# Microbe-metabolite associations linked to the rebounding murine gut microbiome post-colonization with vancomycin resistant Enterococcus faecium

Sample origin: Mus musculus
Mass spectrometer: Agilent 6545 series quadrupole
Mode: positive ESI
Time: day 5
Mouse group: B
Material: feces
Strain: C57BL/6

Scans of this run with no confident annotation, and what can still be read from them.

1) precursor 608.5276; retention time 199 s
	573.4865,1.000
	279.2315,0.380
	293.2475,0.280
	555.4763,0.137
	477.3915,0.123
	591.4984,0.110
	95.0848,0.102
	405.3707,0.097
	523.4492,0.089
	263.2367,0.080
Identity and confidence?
Best ion formula, uncertain: C37H70NO5+.
Peak formulas, by exact mass: 95.0848: C7H11+; 263.2367: C18H31O+; 279.2315: C18H31O2+; 293.2475: C19H33O2+; 405.3707: C27H49O2+; 477.3915: C30H53O4+; 523.4492: C36H59O2+; 555.4763: C37H63O3+; 573.4865: C37H65O4+; 591.4984: C37H67O5+

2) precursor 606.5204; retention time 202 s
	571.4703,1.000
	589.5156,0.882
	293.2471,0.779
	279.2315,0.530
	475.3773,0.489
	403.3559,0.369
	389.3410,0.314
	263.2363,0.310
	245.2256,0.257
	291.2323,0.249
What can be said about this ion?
Not annotated.

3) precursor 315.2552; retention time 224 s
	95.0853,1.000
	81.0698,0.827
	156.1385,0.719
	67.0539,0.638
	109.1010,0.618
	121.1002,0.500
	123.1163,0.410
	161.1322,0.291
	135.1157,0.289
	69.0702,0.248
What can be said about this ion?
Ion C18H35O4+, likely [M+H]+ of C18H34O4; structure open.
Peak formulas, by exact mass: 67.0539: C5H7+; 69.0702: C5H9+; 81.0698: C6H9+; 95.0853: C7H11+; 109.1010: C8H13+; 121.1002: C9H13+; 123.1163: C9H15+; 135.1157: C10H15+; 161.1322: C12H17+

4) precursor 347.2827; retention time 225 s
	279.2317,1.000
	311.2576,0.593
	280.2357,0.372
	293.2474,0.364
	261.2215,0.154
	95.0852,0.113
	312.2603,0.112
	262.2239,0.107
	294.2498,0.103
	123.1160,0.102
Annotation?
Best ion formula, uncertain: C19H39O5+. This ion alone may not settle the call.
Peak formulas, by exact mass: 95.0852: C7H11+; 123.1160: C9H15+; 261.2215: C18H29O+; 279.2317: C18H31O2+; 293.2474: C19H33O2+; 311.2576: C19H35O3+

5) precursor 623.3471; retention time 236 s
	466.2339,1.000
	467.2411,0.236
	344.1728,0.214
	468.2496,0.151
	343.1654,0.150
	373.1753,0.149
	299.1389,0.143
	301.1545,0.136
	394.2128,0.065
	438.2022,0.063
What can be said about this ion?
Best ion formula, uncertain: C34H47N4O7+.
Peak formulas, by exact mass: 299.1389: C17H19N2O3+; 301.1545: C17H21N2O3+; 343.1654: C19H23N2O4+; 344.1728: C19H24N2O4+•; 373.1753: C20H25N2O5+; 438.2022: C24H28N3O5+; 467.2411: C28H35O6+

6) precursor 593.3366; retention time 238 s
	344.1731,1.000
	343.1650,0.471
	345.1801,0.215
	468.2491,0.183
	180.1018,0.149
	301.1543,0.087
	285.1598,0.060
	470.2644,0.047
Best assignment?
Ion C33H45N4O6+, likely [M+H]+ of C33H44N4O6; structure open.
Chance of each structure for C33H44N4O6 [M+H]+: CCC1=C(C)C(Cc2[nH]c(C=C3N=C(CC4NC(=O)C(C)C4CC)C(C)=C3CCC(=O)O)c(CCC(=O)O)c2C)NC1=O (in silico) (16%); something else (84%)
Peak formulas, by exact mass: 180.1018: C10H14NO2+; 285.1598: C17H21N2O2+; 301.1543: C17H21N2O3+; 343.1650: C19H23N2O4+; 344.1731: C19H24N2O4+•; 345.1801: C19H25N2O4+; 468.2491: C26H34N3O5+; 470.2644: C26H36N3O5+

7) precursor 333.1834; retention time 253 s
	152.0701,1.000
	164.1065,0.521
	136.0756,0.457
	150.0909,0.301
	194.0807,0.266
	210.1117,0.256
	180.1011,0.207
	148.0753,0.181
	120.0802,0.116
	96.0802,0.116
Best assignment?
Ion C18H25N2O4+, likely [M+H]+ of C18H24N2O4; structure open.
Peak formulas, by exact mass: 96.0802: C6H10N+; 120.0802: C8H10N+; 136.0756: C8H10NO+; 148.0753: C9H10NO+; 150.0909: C9H12NO+; 152.0701: C8H10NO2+; 164.1065: C10H14NO+; 180.1011: C10H14NO2+; 194.0807: C10H12NO3+; 210.1117: C11H16NO3+

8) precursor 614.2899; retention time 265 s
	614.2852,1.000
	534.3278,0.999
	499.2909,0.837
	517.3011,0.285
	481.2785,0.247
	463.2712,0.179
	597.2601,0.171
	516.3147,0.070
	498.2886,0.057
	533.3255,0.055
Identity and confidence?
[M+NH4]+ of C26H45NO10S2; a weak lead is 3-Sulfocholyltaurine, CC(CCC(=O)NCCS(=O)(=O)O)C1CCC2C3C(O)CC4CC(OS(=O)(=O)O)CCC4(C)C3CC(O)C12C or something close to it. What was isolated is the M+1 isotope of that ion.
